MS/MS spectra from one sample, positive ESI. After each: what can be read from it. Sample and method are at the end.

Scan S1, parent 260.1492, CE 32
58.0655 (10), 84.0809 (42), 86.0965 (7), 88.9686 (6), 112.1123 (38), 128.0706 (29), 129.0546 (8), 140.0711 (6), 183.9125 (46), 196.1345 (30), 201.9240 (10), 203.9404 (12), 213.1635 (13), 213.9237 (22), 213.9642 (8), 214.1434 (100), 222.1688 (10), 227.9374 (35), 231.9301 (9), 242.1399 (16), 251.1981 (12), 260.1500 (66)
Neutral losses: CH2O2 to 214.1434, CH2O2 + H2O to 196.1345. Ion C12H22NO5+, likely [M+H]+ of C12H21NO5; structure open. Class: Carboxylic acids and derivatives. The spectrum may be mixed. RT = 4.2 min

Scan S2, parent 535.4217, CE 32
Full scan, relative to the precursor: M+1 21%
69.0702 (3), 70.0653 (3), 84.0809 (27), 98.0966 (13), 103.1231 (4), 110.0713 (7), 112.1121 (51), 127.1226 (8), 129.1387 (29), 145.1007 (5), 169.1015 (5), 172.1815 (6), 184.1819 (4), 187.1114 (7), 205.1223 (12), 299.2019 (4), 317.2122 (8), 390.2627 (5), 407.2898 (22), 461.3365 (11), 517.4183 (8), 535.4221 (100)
Tentative composition C30H55N4O4+. RT = 4.2 min

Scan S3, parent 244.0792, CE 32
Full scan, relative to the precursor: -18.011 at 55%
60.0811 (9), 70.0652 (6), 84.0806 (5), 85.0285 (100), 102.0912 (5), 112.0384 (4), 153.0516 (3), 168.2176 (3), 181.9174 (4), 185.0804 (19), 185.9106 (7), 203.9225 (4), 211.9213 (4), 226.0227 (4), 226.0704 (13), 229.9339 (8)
By mass alone: 85.0285 C4H5O2+, 70.0652 C4H8N+, 60.0811 C3H10N+. Ranked ion formulas (unconfirmed): C8H15NNaO6+, score 0.49. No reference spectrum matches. RT = 4.2 min

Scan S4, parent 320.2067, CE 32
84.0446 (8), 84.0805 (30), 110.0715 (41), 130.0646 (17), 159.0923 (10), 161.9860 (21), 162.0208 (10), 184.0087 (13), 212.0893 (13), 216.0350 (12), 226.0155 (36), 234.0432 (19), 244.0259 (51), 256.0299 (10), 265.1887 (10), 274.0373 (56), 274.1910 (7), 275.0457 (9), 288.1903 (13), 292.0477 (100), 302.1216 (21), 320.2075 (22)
Composition C15H30NO6+; not identified further. This scan alone may not settle the call. Some main peaks are unassigned, so the spectrum may be mixed. The spectrum may be mixed. RT = 4.2 min

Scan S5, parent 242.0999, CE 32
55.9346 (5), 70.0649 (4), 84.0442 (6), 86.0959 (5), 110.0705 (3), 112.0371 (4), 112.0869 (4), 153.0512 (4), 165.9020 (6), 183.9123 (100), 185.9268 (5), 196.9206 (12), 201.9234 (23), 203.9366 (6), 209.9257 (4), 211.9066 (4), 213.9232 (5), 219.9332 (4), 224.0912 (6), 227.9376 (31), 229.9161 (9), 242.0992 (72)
Composition C9H17NNaO5+; not identified further. Some main peaks are unassigned, so the spectrum may be mixed. The spectrum may be mixed. RT = 4.2 min

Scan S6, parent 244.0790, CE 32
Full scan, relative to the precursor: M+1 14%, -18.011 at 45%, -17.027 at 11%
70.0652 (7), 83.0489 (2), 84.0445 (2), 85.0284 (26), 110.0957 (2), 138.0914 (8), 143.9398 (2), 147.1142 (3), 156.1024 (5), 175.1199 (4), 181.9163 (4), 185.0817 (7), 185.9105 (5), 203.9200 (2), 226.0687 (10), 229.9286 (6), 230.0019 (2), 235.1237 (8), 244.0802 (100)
Neutral losses: H2O to 226.0687. Tentatively N-acetylglucosamine, CC(=O)NC1C(O)OC(CO)C(O)C1O or a related isomer (C8H15NO6, [M+Na]+). Class: Organooxygen compounds. RT = 4.2 min

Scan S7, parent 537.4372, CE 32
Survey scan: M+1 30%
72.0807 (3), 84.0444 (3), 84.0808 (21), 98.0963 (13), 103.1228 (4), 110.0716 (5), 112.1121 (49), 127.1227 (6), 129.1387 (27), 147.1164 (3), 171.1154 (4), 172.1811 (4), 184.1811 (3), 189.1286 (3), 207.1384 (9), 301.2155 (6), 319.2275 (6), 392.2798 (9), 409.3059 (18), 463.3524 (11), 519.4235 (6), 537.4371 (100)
By mass alone: 129.1387 C7H17N2+, 112.1121 C7H14N+, 84.0808 C5H10N+. Ranked ion formulas (unconfirmed): C30H57N4O4+, score 0.50. The first would be C30H56N4O4 as [M+H]+. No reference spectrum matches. RT = 4.3 min

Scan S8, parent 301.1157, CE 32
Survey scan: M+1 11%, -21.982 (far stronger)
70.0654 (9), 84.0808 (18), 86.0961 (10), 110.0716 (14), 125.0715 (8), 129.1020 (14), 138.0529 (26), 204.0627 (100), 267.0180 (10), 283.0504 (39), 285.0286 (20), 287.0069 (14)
By mass alone: 129.1020 C6H13N2O+, 110.0716 C5H8N3+, 84.0808 C5H10N+. No formula scored well. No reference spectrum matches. RT = 4.3 min

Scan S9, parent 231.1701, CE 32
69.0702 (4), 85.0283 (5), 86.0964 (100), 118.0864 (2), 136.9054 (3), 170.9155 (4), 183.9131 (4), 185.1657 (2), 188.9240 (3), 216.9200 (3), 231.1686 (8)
Tentative composition C11H23N2O3+. Class: Carboxylic acids and derivatives. This scan alone may not settle the call. The spectrum may be mixed. RT = 4.3 min

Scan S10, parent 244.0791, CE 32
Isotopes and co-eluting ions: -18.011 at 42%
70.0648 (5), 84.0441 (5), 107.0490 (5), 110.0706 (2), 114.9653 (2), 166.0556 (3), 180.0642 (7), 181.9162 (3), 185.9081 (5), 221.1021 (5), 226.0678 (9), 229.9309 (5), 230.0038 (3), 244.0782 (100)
Neutral losses: H2O to 226.0678, CH2O2 + H2O to 180.0642. Tentative composition C8H15NNaO6+. RT = 4.3 min.
Ranked candidates for C8H15NO6 [M+Na]+: N-acetylglucosamine, CC(=O)NC1C(O)OC(CO)C(O)C1O, p=0.14 | other, p=0.86

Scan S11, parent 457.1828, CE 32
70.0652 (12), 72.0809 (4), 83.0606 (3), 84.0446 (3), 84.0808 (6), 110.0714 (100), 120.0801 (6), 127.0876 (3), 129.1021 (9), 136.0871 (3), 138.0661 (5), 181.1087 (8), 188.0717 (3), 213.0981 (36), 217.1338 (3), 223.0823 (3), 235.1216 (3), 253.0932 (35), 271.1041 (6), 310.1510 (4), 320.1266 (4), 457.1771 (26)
By mass alone: 129.1021 C6H13N2O+, 110.0714 C5H8N3+, 70.0652 C4H8N+. No formula scored well. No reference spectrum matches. The spectrum may be mixed. RT = 4.3 min

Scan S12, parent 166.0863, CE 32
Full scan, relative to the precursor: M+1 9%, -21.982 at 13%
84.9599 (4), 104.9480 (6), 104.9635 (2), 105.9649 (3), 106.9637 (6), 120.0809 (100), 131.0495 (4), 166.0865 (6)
Neutral losses: CH2O2 to 120.0809. Composition C9H12NO2+; not identified further. This scan alone may not settle the call. RT = 4.4 min

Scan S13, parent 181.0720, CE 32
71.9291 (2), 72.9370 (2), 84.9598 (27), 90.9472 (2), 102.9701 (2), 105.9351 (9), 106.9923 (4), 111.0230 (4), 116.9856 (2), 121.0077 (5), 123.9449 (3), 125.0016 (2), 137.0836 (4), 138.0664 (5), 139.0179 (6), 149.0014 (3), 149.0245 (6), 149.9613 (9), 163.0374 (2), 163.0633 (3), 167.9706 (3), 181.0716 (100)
Tentative composition C7H9N4O2+. This scan alone may not settle the call. The spectrum may be mixed. RT = 4.4 min

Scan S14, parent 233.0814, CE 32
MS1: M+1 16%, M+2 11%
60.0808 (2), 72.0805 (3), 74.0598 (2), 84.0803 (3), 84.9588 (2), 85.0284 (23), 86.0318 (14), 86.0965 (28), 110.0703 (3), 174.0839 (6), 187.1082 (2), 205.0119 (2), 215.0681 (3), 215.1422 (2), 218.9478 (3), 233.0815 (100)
By mass alone: 86.0965 C5H12N+, 85.0284 C4H5O2+, 72.0805 C4H10N+. No formula scored well. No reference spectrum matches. RT = 4.4 min

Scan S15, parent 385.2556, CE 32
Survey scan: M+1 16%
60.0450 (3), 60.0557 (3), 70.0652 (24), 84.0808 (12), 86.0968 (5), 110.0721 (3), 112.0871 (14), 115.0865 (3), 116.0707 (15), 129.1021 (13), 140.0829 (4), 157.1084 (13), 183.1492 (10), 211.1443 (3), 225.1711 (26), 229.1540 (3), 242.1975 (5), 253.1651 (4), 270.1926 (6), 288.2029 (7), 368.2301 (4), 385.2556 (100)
Neutral losses: NH3 to 368.2301. Tentatively Arg-Ile-Pro, CCC(C)C(NC(=O)C(N)CCCN=C(N)N)C(=O)N1CCCC1C(=O)O or a related isomer (C17H32N6O4, [M+H]+). Class: Carboxylic acids and derivatives. RT = 4.4 min

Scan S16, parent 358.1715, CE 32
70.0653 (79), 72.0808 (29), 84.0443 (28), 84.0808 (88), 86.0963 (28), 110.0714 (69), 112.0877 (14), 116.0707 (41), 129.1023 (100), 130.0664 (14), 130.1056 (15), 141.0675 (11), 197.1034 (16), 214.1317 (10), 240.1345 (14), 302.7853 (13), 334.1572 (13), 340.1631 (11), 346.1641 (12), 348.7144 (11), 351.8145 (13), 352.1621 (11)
By mass alone: 129.1023 C6H13N2O+, 84.0808 C5H10N+, 70.0653 C4H8N+. Ranked ion formulas (unconfirmed): C14H24N5O6+, score 0.49. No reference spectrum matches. RT = 4.5 min

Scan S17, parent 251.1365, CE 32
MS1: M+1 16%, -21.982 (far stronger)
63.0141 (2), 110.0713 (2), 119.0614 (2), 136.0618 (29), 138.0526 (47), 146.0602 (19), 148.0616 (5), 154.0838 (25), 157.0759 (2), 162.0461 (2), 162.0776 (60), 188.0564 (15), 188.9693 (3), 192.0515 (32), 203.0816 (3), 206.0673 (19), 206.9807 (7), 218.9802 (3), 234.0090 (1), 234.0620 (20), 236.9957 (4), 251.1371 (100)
Composition C11H20N2NaO3+; not identified further. This scan alone may not settle the call. RT = 4.5 min

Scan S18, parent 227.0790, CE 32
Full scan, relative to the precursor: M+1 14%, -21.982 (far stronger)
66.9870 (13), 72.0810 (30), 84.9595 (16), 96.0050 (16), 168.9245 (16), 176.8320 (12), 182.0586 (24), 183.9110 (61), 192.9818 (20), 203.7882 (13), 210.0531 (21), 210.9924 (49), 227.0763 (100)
Neutral losses: NH3 to 210.0531, CH3NO to 182.0586. By mass alone: 72.0810 C4H10N+. No formula scored well. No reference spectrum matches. RT = 4.5 min

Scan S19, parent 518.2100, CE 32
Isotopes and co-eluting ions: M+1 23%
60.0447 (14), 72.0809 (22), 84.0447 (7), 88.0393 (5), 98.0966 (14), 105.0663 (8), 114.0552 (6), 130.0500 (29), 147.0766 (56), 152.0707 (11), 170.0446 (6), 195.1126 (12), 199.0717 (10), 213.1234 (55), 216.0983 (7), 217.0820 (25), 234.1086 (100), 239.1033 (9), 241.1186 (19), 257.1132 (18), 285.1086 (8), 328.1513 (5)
By mass alone: 147.0766 C5H11N2O3+, 130.0500 C5H8NO3+, 72.0809 C4H10N+. Ranked ion formulas (unconfirmed): C20H32N5O11+, score 0.28. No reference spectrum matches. RT = 4.5 min

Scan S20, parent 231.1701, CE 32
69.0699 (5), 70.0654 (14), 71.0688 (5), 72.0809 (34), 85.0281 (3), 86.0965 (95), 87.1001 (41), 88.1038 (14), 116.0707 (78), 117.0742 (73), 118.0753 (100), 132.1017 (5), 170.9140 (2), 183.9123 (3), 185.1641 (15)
By mass alone: 116.0707 C5H10NO2+, 86.0965 C5H12N+, 72.0809 C4H10N+. No formula scored well. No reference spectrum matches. The spectrum may be mixed. RT = 4.6 min

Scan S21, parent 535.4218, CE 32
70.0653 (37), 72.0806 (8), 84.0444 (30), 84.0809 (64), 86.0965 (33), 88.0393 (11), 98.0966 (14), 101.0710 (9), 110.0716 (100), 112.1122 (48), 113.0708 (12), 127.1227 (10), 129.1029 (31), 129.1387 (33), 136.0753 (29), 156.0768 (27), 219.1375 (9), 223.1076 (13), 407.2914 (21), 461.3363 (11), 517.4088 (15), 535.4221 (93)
Tentative composition C30H55N4O4+. The spectrum may be mixed. RT = 4.6 min

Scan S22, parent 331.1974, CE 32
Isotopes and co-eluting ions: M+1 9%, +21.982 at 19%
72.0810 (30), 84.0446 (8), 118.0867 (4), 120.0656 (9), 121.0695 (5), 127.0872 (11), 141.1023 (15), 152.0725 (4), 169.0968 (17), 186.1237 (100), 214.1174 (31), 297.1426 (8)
Tentatively Asn-Val-Val, CC(C)C(NC(=O)C(NC(=O)C(N)CC(N)=O)C(C)C)C(=O)O or a related isomer (C14H26N4O5, [M+H]+). Class: Polypeptides. RT = 4.6 min.
Ranked candidates for C14H26N4O5 [M+H]+: Asn-Val-Val, CC(C)C(NC(=O)C(NC(=O)C(N)CC(N)=O)C(C)C)C(=O)O, p=0.52 | other, p=0.48

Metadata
Organism: Homo sapiens
MS platform: Thermo Q Exactive HF-X Orbitrap
Preparation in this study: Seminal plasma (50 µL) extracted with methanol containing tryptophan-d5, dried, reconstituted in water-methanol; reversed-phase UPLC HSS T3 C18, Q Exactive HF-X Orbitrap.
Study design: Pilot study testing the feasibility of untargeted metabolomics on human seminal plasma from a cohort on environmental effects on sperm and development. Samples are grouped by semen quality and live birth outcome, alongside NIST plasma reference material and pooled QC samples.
Material: seminal plasma
Clinical group: normal semen quality
Birth outcome: Live birth
Dataset: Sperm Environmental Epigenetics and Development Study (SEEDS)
